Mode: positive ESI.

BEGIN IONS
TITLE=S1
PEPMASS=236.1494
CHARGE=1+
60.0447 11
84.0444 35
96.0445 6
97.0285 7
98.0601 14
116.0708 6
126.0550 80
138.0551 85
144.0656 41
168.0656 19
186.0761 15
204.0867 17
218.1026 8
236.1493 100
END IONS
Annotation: Ion formula probably C10H22NO5+. The call may need more than this one scan. Retention 62 s.
Fragment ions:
60.0447 C2H6NO+
84.0444 C4H6NO+
96.0445 C5H6NO+
97.0285 C5H5O2+
98.0601 C5H8NO+
116.0708 C5H10NO2+
126.0550 C6H8NO2+
138.0551 C7H8NO2+ (C3H14O3 lost)
236.1493 precursor
Chance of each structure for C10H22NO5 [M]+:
0.08 COC1OC(C[N+](C)(C)C)C(O)C(O)C1O
0.06 COC1OC(CO)C(O)C(O)C1[N+](C)(C)C
0.86 not listed

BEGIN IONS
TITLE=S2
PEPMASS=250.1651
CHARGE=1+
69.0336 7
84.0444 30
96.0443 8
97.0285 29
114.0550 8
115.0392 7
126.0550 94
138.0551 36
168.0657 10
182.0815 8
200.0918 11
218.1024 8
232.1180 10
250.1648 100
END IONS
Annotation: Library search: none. No confident formula. Retention 90 s.

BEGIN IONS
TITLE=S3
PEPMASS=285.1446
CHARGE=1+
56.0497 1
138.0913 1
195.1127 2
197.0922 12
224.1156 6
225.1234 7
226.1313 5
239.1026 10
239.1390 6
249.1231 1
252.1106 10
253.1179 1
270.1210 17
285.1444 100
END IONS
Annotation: [M+H]+ of C13H20N2O5, probably Palythene, CC=CNC1=C(OC)C(=NCC(=O)O)CC(O)(CO)C1. Class: Carboxylic acids and derivatives. Retention 91 s.
Fragment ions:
56.0497 C3H6N+
138.0913 C8H12NO+
195.1127 C10H15N2O2+ (C3H6O3 lost)
197.0922 C9H13N2O3+ (C4H8O2 lost)
224.1156 C11H16N2O3+•
225.1234 C11H17N2O3+ (*N=C1CC(O)(CO)CC(NC=CC)=C1OC)
226.1313 C11H18N2O3+•
239.1026 C11H15N2O4+ (C2H6O lost)
239.1390 C12H19N2O3+ (CH2O2 lost)
249.1231 C13H17N2O3+ (2 H2O lost)
252.1106 C12H16N2O4+•
253.1179 C12H17N2O4+ (CH4O lost)
270.1210 C12H18N2O5+•
285.1444 precursor
Chance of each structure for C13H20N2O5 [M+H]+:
0.76 Palythene, CC=CNC1=C(OC)C(=NCC(=O)O)CC(O)(CO)C1
0.24 not listed

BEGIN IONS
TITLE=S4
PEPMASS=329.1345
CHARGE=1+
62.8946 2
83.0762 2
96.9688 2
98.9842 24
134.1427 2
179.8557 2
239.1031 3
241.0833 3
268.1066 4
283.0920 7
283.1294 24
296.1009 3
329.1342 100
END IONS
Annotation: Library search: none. No confident formula. Losses from the precursor: CH2O2 to 283.1294, C2H6O to 283.0920. Retention 92 s.

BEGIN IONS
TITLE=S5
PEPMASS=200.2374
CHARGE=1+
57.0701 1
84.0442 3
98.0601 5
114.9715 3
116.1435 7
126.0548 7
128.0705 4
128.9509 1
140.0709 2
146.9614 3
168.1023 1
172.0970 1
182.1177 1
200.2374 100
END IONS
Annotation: Ion formula probably C13H30N+. Retention 106 s.

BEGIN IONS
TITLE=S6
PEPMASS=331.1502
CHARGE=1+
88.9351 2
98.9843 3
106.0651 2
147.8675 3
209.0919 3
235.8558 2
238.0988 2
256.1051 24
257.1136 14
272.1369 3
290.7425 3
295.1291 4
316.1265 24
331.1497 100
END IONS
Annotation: Likely formula C14H22N2O7 ([M+H]+, ion C14H23N2O7+). Class: Carboxylic acids and derivatives. A better scan would help confirm this. Retention 122 s.
Fragment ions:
106.0651 C7H8N+
209.0919 C10H13N2O3+
256.1051 C11H16N2O5+•
257.1136 C11H17N2O5+ (C3H6O2 lost)
272.1369 C12H20N2O5+•
295.1291 C14H19N2O5+ (2 H2O lost)
316.1265 C13H20N2O7+•
331.1497 precursor

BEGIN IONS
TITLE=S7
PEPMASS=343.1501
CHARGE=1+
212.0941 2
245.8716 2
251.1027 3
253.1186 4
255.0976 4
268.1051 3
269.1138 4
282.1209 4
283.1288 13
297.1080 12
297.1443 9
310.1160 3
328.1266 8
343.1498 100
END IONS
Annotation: Ion formula probably C15H23N2O7+. Retention 149 s.
Fragment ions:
212.0941 C13H12N2O+•
251.1027 C12H15N2O4+ (C3H8O3 lost)
253.1186 C12H17N2O4+ (C3H6O3 lost)
255.0976 C11H15N2O5+ (C4H8O2 lost)
268.1051 C12H16N2O5+•
269.1138 C12H17N2O5+ (C3H6O2 lost)
282.1209 C13H18N2O5+•
283.1288 C13H19N2O5+ (C2H4O2 lost)
297.1080 C13H17N2O6+ (C2H6O lost)
297.1443 C14H21N2O5+ (CH2O2 lost)
310.1160 C14H18N2O6+•
328.1266 C14H20N2O7+•
343.1498 precursor

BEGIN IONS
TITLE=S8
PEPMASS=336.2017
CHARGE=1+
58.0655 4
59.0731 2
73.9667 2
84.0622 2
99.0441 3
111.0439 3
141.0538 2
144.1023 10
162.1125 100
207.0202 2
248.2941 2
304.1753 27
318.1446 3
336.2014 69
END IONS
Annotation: Likely formula C15H29NO7 ([M+H]+, ion C15H30NO7+). Retention 212 s.
Fragment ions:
58.0655 C3H8N+
144.1023 C7H14NO2+
162.1125 C7H16NO3+
304.1753 C14H26NO6+ (CH4O lost)
336.2014 precursor

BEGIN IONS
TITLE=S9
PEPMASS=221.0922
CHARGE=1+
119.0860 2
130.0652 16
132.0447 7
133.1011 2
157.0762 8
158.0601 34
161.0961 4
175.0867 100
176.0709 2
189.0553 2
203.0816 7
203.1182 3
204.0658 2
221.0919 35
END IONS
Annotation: [M+H]+ of C11H12N2O3; best candidate, uncertain: Oxindolylalanine, NC(CC1C(=O)Nc2ccccc21)C(=O)O. Class: Indoles and derivatives. Retention 218 s.
Fragment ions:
130.0652 C9H8N+ (C2H5NO3 lost)
132.0447 C8H6NO+ (C3H7NO2 lost)
157.0762 C10H9N2+ (CH2O2 + H2O lost)
158.0601 C10H8NO+ (CH5NO2 lost)
175.0867 C10H11N2O+ (CH2O2 lost)
203.0816 C11H11N2O2+ (H2O lost)
221.0919 precursor
Chance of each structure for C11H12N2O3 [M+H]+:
0.64 Oxindolylalanine, NC(CC1C(=O)Nc2ccccc21)C(=O)O
0.04 O=C(O)C1CC2c3ccccc3NOC2N1
0.04 2-(3-amino-2-oxo-3,4-dihydro-1H-quinolin-4-yl)acetic acid, NC1C(=O)Nc2ccccc2C1CC(=O)O
0.03 O=C(O)C1CC2(O)c3ccccc3NC2N1
0.25 not listed

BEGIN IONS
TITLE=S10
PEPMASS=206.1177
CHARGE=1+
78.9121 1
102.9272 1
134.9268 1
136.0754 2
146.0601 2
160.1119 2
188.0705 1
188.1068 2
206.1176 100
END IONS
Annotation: Likely formula C12H15NO2 ([M+H]+, ion C12H16NO2+). Retention 239 s.
Fragment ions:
136.0754 C8H10NO+ (C4H6O lost)
146.0601 C9H8NO+ (C3H8O lost)
160.1119 C11H14N+ (CH2O2 lost)
188.1068 C12H14NO+ (H2O lost)
206.1176 precursor
Chance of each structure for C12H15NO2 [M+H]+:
0.11 Normeperidinicacid, O=C(O)C1(c2ccccc2)CCNCC1
0.89 not listed

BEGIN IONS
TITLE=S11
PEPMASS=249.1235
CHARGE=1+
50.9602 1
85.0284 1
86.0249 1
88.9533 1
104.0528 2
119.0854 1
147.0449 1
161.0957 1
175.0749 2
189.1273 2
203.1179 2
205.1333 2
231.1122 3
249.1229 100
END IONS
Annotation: Ion formula probably C13H17N2O3+. Retention 240 s.
Fragment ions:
85.0284 C4H5O2+
119.0854 C9H11+
147.0449 C9H7O2+
161.0957 C11H13O+ (C2H4N2O2 lost)
175.0749 C11H11O2+ (C2H6N2O lost)
203.1179 C12H15N2O+ (CH2O2 lost)
205.1333 C12H17N2O+ (CO2 lost)
231.1122 C13H15N2O2+ (H2O lost)
249.1229 precursor

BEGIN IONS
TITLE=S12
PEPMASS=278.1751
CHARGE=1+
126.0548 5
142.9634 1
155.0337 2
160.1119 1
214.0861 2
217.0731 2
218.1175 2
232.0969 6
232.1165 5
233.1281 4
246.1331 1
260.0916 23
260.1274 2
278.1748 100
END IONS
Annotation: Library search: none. No confident formula. Low-mass fragments fit 160.1119 C11H14N+, 126.0548 C6H8NO2+. Retention 254 s.

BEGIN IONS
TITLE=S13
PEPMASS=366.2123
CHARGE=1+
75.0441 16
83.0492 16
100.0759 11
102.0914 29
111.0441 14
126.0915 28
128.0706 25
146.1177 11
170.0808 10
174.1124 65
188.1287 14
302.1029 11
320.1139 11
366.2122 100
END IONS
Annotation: Likely formula C16H31NO8 ([M+H]+, ion C16H32NO8+). Class: Organooxygen compounds. A better scan would help confirm this. Retention 255 s.
Fragment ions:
75.0441 C3H7O2+
83.0492 C5H7O+
100.0759 C5H10NO+
102.0914 C5H12NO+
111.0441 C6H7O2+
126.0915 C7H12NO+
128.0706 C6H10NO2+
146.1177 C7H16NO2+
170.0808 C8H12NO3+
174.1124 C8H16NO3+
188.1287 C9H18NO3+
366.2122 precursor

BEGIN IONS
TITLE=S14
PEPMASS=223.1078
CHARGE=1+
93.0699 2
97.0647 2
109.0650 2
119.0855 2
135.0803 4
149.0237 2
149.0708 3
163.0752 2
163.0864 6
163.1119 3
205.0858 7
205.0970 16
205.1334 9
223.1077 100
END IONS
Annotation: Likely formula C11H14N2O3 ([M+H]+, ion C11H15N2O3+). Retention 262 s.
Fragment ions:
93.0699 C7H9+
97.0647 C6H9O+
109.0650 C7H9O+
119.0855 C9H11+
135.0803 C9H11O+ (C2H4N2O2 lost)
149.0237 C8H5O3+ (C3H10N2 lost)
149.0708 C8H9N2O+ (C3H6O2 lost)
163.0752 C10H11O2+ (CH4N2O lost)
163.0864 C9H11N2O+ (C2H4O2 lost)
205.0970 C11H13N2O2+ (H2O lost)
223.1077 precursor

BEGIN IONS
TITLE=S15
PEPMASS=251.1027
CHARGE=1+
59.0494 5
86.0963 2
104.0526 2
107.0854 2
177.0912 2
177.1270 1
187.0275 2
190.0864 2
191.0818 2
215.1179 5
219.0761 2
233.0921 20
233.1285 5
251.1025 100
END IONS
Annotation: Likely formula C12H14N2O4 ([M+H]+, ion C12H15N2O4+). Retention 262 s.
Fragment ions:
59.0494 C3H7O+
107.0854 C8H11+
177.0912 C11H13O2+ (CH2N2O2 lost)
190.0864 C11H12NO2+ (CH3NO2 lost)
191.0818 C10H11N2O2+ (C2H4O2 lost)
219.0761 C11H11N2O3+ (CH4O lost)
233.0921 C12H13N2O3+ (H2O lost)
251.1025 precursor

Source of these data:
Listed for the study as a whole: Synechococcus, environmental samples
Acquired on: Q Exactive
Preparation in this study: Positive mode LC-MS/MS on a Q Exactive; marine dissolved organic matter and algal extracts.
Run details: method: positive mode MS/MS, Q Exactive
Project: DOM Interlab-LCMS 2021 - lab22
